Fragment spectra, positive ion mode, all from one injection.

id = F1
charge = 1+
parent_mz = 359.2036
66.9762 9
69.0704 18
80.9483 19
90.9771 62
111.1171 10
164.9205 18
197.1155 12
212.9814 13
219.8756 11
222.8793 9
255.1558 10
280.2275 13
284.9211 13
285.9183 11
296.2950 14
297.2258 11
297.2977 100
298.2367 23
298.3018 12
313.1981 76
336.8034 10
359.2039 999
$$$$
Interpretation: Losses from the precursor: CH2O2 to 313.1981. By mass alone: 111.1171 C8H15+, 69.0704 C5H9+. No confident formula. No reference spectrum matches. RT = 77.4 min

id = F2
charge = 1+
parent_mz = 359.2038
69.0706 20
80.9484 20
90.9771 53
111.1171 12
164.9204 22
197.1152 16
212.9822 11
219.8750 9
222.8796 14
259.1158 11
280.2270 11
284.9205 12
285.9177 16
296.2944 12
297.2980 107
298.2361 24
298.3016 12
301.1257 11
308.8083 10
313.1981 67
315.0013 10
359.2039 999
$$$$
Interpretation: By mass alone: 111.1171 C8H15+, 69.0706 C5H9+. No confident formula. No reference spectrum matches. RT = 79.0 min

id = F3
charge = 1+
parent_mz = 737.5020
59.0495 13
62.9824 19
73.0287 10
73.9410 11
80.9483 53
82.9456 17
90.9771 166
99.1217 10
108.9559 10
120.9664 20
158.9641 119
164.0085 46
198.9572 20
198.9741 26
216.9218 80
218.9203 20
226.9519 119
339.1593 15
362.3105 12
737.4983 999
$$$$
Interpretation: By mass alone: 73.0287 C3H5O2+, 59.0495 C3H7O+. No confident formula. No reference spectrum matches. RT = 78.3 min

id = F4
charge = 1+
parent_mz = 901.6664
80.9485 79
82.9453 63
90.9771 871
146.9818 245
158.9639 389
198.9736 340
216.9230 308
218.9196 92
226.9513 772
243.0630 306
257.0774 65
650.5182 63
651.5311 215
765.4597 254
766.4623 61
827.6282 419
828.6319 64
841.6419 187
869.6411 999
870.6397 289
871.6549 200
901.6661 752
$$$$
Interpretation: Losses from the precursor: CH4O to 869.6411. No confident formula. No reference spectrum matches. RT = 79.4 min

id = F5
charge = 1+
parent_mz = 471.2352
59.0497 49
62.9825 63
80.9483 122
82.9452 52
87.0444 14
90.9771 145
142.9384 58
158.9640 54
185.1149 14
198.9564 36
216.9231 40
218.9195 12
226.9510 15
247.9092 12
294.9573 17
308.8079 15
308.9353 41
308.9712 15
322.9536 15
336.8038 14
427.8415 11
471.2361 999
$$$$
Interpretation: By mass alone: 87.0444 C4H7O2+, 59.0497 C3H7O+. No confident formula. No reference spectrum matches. RT = 79.8 min

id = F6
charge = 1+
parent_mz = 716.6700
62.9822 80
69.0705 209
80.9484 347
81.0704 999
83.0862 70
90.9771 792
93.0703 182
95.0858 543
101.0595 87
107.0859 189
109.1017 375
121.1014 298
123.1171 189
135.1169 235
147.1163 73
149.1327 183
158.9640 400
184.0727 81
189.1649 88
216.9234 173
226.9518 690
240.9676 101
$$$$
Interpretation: By mass alone: 149.1327 C11H17+, 135.1169 C10H15+, 123.1171 C9H15+, 121.1014 C9H13+, 109.1017 C8H13+, 107.0859 C8H11+, 101.0595 C5H9O2+, 95.0858 C7H11+, 93.0703 C7H9+, 83.0862 C6H11+, 81.0704 C6H9+, 69.0705 C5H9+. No confident formula. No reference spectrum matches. RT = 78.1 min

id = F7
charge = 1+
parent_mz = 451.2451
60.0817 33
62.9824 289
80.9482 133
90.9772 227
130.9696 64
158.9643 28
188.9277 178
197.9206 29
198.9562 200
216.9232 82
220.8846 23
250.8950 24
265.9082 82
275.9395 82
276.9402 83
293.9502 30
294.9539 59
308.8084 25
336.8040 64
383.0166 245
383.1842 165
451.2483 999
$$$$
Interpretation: Losses from the precursor: C5H8 to 383.1842. No confident formula. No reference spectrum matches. RT = 77.7 min

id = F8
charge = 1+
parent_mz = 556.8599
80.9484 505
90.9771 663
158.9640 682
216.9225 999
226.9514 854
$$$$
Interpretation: Likely inorganic or metal-containing ion. RT = 78.9 min

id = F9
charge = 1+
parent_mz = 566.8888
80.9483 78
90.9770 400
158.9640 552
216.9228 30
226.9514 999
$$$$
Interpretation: Likely inorganic or metal-containing ion. RT = 77.5 min

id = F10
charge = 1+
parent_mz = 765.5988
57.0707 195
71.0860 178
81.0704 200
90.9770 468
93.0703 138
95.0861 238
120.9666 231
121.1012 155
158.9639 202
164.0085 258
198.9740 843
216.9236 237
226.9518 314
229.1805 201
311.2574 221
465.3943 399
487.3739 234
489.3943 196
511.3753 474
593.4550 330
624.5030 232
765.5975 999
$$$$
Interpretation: By mass alone: 121.1012 C9H13+, 95.0861 C7H11+, 93.0703 C7H9+, 81.0704 C6H9+, 71.0860 C5H11+. No confident formula. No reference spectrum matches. RT = 78.1 min

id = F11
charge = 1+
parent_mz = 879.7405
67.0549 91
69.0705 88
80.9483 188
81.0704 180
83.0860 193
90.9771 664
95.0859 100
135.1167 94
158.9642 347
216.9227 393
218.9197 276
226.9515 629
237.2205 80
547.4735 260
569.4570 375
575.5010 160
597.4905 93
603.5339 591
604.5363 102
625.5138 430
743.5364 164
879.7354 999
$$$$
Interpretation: By mass alone: 135.1167 C10H15+, 95.0859 C7H11+, 83.0860 C6H11+, 81.0704 C6H9+, 69.0705 C5H9+, 67.0549 C5H7+. No confident formula. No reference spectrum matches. RT = 78.1 min

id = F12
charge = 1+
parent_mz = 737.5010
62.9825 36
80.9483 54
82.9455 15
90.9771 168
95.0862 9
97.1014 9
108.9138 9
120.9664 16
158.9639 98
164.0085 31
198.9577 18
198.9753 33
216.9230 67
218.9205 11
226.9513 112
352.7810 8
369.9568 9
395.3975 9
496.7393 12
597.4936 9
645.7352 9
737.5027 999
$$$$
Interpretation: By mass alone: 97.1014 C7H13+, 95.0862 C7H11+. No confident formula. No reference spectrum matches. RT = 79.7 min

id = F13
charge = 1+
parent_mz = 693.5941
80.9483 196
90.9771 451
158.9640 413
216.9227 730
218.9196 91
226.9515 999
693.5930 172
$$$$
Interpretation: Likely inorganic or metal-containing ion. RT = 78.9 min

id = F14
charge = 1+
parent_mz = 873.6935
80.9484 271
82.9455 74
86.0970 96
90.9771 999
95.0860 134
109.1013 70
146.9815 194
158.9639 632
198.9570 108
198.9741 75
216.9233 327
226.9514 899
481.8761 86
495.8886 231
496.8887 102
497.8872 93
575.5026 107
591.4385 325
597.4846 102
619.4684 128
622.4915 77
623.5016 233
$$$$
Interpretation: Ion formula probably C55H94NaO6+. Some main peaks are unassigned, so the spectrum may be mixed. RT = 79.8 min

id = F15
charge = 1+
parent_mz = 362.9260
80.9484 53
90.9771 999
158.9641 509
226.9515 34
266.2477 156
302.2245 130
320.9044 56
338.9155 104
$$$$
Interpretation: Likely inorganic or metal-containing ion. RT = 79.8 min

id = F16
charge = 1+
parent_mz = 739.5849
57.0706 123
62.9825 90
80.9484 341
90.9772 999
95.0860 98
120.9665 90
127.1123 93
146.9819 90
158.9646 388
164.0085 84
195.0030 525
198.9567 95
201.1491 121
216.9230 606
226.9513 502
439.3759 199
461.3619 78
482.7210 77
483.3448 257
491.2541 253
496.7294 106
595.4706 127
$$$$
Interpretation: Ion formula probably C45H80NaO6+. Some main peaks are unassigned, so the spectrum may be mixed. RT = 77.8 min

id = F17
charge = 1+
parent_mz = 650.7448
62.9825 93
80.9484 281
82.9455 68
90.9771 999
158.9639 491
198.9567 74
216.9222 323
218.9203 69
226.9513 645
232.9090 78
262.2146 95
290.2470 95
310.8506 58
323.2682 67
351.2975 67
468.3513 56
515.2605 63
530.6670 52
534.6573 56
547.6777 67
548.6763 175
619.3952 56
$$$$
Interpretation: Likely inorganic or metal-containing ion. RT = 79.5 min

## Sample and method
Sample origin: Bathymodiolus gladius
Instrument: Q Exactive
Preparation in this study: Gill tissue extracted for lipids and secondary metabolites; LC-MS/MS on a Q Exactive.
Sample metadata: material: gill tissue
Study: Bathymodiolus comp
Keywords: metabolomics
Repository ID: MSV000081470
